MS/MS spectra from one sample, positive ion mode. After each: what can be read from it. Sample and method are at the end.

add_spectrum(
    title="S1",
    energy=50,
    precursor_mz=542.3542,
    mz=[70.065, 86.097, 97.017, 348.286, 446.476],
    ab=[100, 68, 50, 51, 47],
    annotation=["C4H8N+", "C5H12N+", "", "C17H38N3O4+ (loss of C9H10N2O3)", ""]
)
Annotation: Tentative composition C26H48N5O7+. Retention time: 3.9 min.

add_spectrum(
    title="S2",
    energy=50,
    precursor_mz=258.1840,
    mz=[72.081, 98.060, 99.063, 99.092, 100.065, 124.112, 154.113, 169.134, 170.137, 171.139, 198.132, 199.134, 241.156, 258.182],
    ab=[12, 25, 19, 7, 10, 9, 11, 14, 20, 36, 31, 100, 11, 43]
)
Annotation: By mass alone: 124.112 C8H14N+, 98.060 C5H8NO+, 72.081 C4H10N+. The spectrum may be mixed. Retention time: 5.0 min.

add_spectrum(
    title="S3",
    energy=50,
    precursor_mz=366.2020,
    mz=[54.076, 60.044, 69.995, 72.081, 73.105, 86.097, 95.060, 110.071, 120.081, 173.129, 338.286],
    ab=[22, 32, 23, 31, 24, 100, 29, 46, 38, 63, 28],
    annotation=["", "C2H6NO+", "", "C4H10N+", "", "C5H12N+", "C5H7N2+", "C5H8N3+", "C8H10N+", "C8H17N2O2+ (loss of C10H11NO3)", ""]
)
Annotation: Tentatively Ser-Ile-Phe, CCC(C)C(NC(=O)C(N)CO)C(=O)NC(Cc1ccccc1)C(=O)O or a related isomer (C18H27N3O5, [M+H]+). Retention time: 5.2 min.
Chance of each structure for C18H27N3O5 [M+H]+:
- Ser-Leu-Phe, CC(C)CC(NC(=O)C(N)CO)C(=O)NC(Cc1ccccc1)C(=O)O 5%
- Leu-Ser-Phe, CC(C)CC(N)C(=O)NC(CO)C(=O)NC(Cc1ccccc1)C(=O)O 4%
- Ser-Ile-Phe, CCC(C)C(NC(=O)C(N)CO)C(=O)NC(Cc1ccccc1)C(=O)O 3%
- something else 88%

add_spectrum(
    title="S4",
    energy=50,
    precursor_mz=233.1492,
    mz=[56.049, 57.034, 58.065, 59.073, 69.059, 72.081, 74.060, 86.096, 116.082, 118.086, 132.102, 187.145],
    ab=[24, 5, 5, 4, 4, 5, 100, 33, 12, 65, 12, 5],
    annotation=["C3H6N+ (loss of C7H15NO4)", "C3H5O+ (loss of C7H16N2O3)", "C3H8N+ (loss of C7H13NO4)", "", "", "C4H10N+ (loss of C6H11NO4)", "C3H8NO+ (loss of C7H13NO3)", "C5H12N+ (loss of C5H9NO4)", "", "C5H12NO2+ (loss of C5H9NO2)", "C6H14NO2+ (loss of C4H7NO2)", ""]
)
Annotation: Likely formula C10H20N2O4 ([M+H]+, ion C10H21N2O4+). The spectrum may be mixed. Retention time: 5.6 min.
Chance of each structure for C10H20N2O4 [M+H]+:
- Threonylleucine, CC(C)CC(NC(=O)C(N)C(C)O)C(=O)O 30%
- Thr-Ile, CCC(C)C(NC(=O)C(N)C(C)O)C(=O)O 10%
- something else 60%

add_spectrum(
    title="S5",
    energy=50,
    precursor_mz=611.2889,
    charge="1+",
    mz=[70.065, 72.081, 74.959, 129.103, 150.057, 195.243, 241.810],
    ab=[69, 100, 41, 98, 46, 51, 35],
    annotation=["C4H8N+", "C4H10N+", "", "C6H13N2O+", "C5H12NO2S+", "", ""]
)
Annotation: Tentative composition C24H47N6O8S2+. Retention time: 6.1 min.
Chance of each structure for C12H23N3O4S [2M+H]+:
- Gly-Val-Met, CSCCC(NC(=O)C(NC(=O)CN)C(C)C)C(=O)O 30%
- something else 70%

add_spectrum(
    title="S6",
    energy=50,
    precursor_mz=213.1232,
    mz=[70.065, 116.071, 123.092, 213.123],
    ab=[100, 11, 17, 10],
    annotation=["C4H8N+ (loss of C6H9NO3)", "C5H10NO2+ (loss of C5H7NO)", "C7H11N2+ (loss of C3H6O3)", "precursor"]
)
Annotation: Tentatively Pro-Pro, O=C(O)C1CCCN1C(=O)C1CCCN1 or a related isomer (C10H16N2O3, [M+H]+). Retention time: 6.7 min.
Chance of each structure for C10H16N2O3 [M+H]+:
- Pro-Pro, O=C(O)C1CCCN1C(=O)C1CCCN1 58%
- something else 42%

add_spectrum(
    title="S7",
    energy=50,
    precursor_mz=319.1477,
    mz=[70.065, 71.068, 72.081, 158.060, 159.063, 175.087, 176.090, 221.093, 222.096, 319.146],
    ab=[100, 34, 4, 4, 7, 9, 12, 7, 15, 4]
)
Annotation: Likely formula C16H19N3O4 ([M+H]+, ion C16H20N3O4+). Likely class: Carboxylic acids and derivatives. The selected precursor is its M+1 isotope peak. Retention time: 6.9 min.

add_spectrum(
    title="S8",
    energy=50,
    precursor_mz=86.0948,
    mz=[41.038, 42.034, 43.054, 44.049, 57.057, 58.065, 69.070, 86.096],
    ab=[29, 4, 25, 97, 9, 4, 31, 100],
    annotation=["C3H5+ (loss of C2H7N)", "C2H4N+ (loss of C3H8)", "C3H7+ (loss of C2H5N)", "C2H6N+ (loss of C3H6)", "", "", "C5H9+ (loss of NH3)", "precursor"]
)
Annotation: Likely formula C5H11N ([M+H]+, ion C5H12N+). Retention time: 6.9 min.

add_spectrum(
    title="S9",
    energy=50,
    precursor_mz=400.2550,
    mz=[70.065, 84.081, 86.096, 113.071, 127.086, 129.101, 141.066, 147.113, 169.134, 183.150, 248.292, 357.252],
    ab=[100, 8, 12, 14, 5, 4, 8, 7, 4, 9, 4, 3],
    annotation=["C4H8N+", "C5H10N+", "C5H12N+", "C5H9N2O+", "C6H11N2O+", "", "C6H9N2O2+", "C6H15N2O2+", "C9H17N2O+", "C10H19N2O+", "", ""]
)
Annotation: Likely formula C18H33N5O5 ([M+H]+, ion C18H34N5O5+). The spectrum may be mixed. Retention time: 7.0 min.

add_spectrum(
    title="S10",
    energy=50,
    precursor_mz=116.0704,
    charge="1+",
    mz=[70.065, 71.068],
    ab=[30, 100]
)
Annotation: Ion formula C5H10NO2+; adduct and structure open. Some main peaks are unassigned, so the spectrum may be mixed. Retention time: 7.0 min.

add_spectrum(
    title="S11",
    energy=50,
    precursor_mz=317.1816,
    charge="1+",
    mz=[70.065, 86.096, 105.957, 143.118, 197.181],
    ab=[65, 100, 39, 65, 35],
    annotation=["C4H8N+", "C5H12N+", "", "C7H15N2O+ (loss of C6H10N2O4)", ""]
)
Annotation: Likely formula C13H24N4O5 ([M+H]+, ion C13H25N4O5+). This scan alone may not settle the call. Retention time: 7.1 min.

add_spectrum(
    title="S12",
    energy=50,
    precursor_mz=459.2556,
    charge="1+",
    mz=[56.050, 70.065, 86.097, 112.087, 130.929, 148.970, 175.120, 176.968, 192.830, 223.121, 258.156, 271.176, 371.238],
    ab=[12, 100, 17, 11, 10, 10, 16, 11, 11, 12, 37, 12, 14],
    annotation=["C3H6N+", "C4H8N+", "C5H12N+", "C5H10N3+", "", "", "", "", "", "", "C10H20N5O3+", "C12H23N4O3+ (loss of C7H12N2O4)", ""]
)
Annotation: Tentative composition C19H35N6O7+. This spectrum alone may not be enough to confirm it. Retention time: 7.1 min.

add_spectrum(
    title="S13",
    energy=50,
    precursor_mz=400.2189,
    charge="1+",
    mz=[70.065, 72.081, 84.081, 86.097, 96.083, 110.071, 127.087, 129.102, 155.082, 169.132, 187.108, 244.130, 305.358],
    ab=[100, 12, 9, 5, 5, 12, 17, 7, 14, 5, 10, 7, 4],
    annotation=["C4H8N+", "C4H10N+", "C5H10N+", "C5H12N+", "", "C5H8N3+", "C6H11N2O+", "C6H13N2O+", "C7H11N2O2+", "", "C8H15N2O3+", "C10H18N3O4+ (loss of C7H12N2O2)", ""]
)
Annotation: Tentative composition C17H30N5O6+. Retention time: 7.3 min.

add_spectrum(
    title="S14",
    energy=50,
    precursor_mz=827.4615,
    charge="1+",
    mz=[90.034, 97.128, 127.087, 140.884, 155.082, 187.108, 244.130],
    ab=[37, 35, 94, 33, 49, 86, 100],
    annotation=["C6H4N+", "", "C6H11N2O+", "", "C7H11N2O2+", "C8H15N2O3+", ""]
)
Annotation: Likely formula C18H31N5O6 ([2M+H]+, ion C36H63N10O12+). Another ion of the same compound would help confirm this. Retention time: 7.3 min.

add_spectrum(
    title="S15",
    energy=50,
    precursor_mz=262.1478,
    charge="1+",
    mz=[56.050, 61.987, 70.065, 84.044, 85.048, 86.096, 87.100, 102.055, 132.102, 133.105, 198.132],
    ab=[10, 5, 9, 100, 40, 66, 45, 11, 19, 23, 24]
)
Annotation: Tentatively gamma-Glutamylleucine, CC(C)CC(NC(=O)CCC(N)C(=O)O)C(=O)O or a related isomer (C11H20N2O5, [M+H]+). The selected precursor is its M+1 isotope peak. Retention time: 7.3 min.

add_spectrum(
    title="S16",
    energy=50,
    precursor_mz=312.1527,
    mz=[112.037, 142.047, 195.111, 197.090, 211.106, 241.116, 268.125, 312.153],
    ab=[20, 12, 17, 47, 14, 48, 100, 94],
    annotation=["C3H7NNaO2+", "C4H9NNaO3+ (loss of C8H14N2O2)", "C8H16N2NaO2+ (loss of C4H7NO3)", "C7H14N2NaO3+ (loss of C5H9NO2)", "C8H16N2NaO3+ (loss of C4H7NO2)", "C9H18N2NaO4+ (loss of C3H5NO)", "", "precursor"]
)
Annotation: Likely formula C12H23N3O5 ([M+Na]+, ion C12H23N3NaO5+). Retention time: 7.5 min.
Chance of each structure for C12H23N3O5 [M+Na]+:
- Thr-Val-Ala, CC(NC(=O)C(NC(=O)C(N)C(C)O)C(C)C)C(=O)O 45%
- something else 55%

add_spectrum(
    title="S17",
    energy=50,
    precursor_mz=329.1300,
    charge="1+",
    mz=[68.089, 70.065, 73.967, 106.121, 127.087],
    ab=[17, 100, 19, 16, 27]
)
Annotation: By mass alone: 127.087 C6H11N2O+, 70.065 C4H8N+. Retention time: 7.5 min.

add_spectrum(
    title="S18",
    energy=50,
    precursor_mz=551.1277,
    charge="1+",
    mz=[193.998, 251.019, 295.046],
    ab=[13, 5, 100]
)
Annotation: Candidate ion formulas, none certain: C26H28N2NaO6S2+ (score 0.24, explains 78%). Retention time: 7.5 min.

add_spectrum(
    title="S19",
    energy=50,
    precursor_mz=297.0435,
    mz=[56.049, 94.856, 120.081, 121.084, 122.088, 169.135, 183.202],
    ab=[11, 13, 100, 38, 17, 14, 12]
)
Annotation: By mass alone: 56.049 C3H6N+. Retention time: 7.5 min.

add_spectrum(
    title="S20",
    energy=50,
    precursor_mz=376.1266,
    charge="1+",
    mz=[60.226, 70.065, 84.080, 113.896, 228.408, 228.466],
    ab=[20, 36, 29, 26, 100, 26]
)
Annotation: Ion formula C16H23KN3O5+; adduct and structure open. Another ion of the same compound would help confirm this. Some main peaks are unassigned, so the spectrum may be mixed. Retention time: 7.7 min.

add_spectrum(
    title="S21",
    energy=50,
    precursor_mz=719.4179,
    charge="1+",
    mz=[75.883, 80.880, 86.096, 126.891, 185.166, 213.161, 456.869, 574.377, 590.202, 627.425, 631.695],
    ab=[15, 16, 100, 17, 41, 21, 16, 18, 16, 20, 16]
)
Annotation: Ion formula C32H59N6O12+; adduct and structure open. This scan alone may not settle the call. Retention time: 7.9 min.

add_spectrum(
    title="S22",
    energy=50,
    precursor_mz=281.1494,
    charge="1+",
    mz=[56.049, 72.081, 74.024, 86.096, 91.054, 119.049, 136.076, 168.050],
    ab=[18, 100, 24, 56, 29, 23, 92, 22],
    annotation=["C3H6N+", "C4H10N+", "C2H4NO2+", "C5H12N+ (loss of C9H9NO4)", "C7H7+ (loss of C7H14N2O4)", "C8H7O+ (loss of C6H14N2O3)", "C8H10NO+ (loss of C6H11NO3)", ""]
)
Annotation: Tentatively Tyrosyl-Valine, CC(C)C(NC(=O)C(N)Cc1ccc(O)cc1)C(=O)O or a related isomer (C14H20N2O4, [M+H]+). Retention time: 8.2 min.

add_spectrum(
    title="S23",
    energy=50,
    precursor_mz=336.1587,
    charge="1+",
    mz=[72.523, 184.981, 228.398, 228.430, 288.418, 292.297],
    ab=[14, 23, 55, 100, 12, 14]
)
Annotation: Ion formula C13H26N3O5S+; adduct and structure open. This scan alone may not settle the call. Some main peaks are unassigned, so the spectrum may be mixed. The spectrum may be mixed. Retention time: 8.2 min.

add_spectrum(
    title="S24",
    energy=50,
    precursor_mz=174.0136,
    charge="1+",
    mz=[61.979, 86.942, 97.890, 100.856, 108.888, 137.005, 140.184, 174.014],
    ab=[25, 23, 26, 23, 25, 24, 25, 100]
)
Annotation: Reads as inorganic or metal-containing ion. Retention time: 8.2 min.

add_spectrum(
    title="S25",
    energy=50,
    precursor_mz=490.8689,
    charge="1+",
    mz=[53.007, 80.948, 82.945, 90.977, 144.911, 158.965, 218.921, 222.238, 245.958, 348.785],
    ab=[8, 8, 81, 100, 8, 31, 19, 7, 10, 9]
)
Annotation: Reads as inorganic or metal-containing ion. Retention time: 8.3 min.

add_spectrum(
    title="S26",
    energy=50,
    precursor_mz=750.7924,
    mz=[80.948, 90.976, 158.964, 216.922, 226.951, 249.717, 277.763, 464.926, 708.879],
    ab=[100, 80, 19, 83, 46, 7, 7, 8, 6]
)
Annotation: Reads as salt cluster ion (C9H9O18Cl2Na12+). Retention time: 8.3 min.

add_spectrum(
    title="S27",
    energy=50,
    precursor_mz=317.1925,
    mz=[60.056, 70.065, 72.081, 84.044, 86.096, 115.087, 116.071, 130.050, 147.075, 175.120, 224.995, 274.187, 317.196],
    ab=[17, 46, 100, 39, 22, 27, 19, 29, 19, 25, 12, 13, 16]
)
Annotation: Candidate ion formulas, none certain: C12H25N6O4+ (score 0.70, explains 95%). Under C12H25N6O4+: fragments: 274.187 C11H24N5O3+, 175.120 C6H15N4O2+, 130.050 C5H8NO3+, 116.071 C5H10NO2+, 115.087 C5H11N2O+, 86.096 C5H12N+, 84.044 C4H6NO+, 72.081 C4H10N+, 70.065 C4H8N+. The spectrum may be mixed. Retention time: 8.7 min.

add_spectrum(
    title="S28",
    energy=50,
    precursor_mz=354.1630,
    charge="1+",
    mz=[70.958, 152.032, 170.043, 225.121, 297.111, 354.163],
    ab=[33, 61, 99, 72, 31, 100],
    annotation=["", "C5H7NNaO3+", "C5H9NNaO4+ (loss of C9H16N2O2)", "C9H18N2NaO3+ (loss of C5H7NO3)", "", "precursor"]
)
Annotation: Tentative composition C14H25N3NaO6+. Retention time: 8.8 min.

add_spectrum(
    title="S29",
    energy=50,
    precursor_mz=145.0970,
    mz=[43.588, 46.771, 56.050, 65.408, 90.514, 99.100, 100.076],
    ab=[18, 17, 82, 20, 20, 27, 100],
    annotation=["", "", "C3H6N+ (loss of C3H7NO2)", "", "", "", "C5H10NO+ (loss of CH3NO)"]
)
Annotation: Likely formula C6H12N2O2 ([M+H]+, ion C6H13N2O2+). Retention time: 8.9 min.

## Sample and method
Sample origin: Escherichia coli
Mass spectrometer: Thermo Orbitrap Exploris 240
Strain: clinical isolate
Material: culture supernatant
Time: 4 h
Dose: 4x MIC
Title: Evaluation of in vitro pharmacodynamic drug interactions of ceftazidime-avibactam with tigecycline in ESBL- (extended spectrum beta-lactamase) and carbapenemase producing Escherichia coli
